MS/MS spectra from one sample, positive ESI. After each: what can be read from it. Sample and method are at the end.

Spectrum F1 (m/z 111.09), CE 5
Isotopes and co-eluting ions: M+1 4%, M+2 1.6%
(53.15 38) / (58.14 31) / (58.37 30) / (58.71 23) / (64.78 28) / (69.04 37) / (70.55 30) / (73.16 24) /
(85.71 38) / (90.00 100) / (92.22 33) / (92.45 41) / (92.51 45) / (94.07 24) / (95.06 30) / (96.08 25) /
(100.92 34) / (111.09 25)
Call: Tentative composition C6H11N2+. The call may need more than this one scan. RT 14.5 min.

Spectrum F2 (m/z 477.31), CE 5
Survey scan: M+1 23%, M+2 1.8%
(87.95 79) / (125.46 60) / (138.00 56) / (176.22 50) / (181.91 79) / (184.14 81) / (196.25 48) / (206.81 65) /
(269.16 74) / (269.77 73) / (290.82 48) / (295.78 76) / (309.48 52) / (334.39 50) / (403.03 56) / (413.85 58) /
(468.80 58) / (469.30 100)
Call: Likely multiply charged ion. Another ion of the same compound would help confirm this. Estimated probability 0.90. RT 11.8 min.

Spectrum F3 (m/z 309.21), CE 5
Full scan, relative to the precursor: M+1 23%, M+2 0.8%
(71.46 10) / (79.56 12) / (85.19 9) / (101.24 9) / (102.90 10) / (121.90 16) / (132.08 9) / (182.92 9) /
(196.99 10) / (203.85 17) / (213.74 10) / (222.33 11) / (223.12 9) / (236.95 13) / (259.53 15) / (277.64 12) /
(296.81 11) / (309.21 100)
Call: Tentative composition C18H29O4+. The call may need more than this one scan. RT 12.8 min.

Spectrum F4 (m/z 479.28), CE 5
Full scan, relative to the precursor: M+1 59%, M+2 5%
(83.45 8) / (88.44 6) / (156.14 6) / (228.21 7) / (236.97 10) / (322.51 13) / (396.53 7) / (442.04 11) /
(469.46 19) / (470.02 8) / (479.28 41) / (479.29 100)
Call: Likely multiply charged ion. Another ion of the same compound would help confirm this. Estimated probability 0.90. RT 11.9 min.

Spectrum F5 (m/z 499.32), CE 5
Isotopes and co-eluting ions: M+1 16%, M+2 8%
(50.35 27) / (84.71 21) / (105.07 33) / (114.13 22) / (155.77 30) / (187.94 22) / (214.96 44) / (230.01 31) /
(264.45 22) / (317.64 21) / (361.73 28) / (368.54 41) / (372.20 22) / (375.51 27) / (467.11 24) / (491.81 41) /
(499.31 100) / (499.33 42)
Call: Likely multiply charged ion. Another ion of the same compound would help confirm this. Estimated probability 0.90. RT 11.7 min.

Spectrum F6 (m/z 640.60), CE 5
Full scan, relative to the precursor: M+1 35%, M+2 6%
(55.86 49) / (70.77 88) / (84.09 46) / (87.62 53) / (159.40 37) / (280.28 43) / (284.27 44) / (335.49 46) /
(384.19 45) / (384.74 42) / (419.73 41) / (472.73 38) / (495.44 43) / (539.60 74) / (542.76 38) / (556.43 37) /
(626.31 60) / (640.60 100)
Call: Composition C41H79NNaO2+; not identified further. Another ion of the same compound would help confirm this. RT 14.0 min.

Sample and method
Mass spectrometer: Waters SYNAPT G2-S
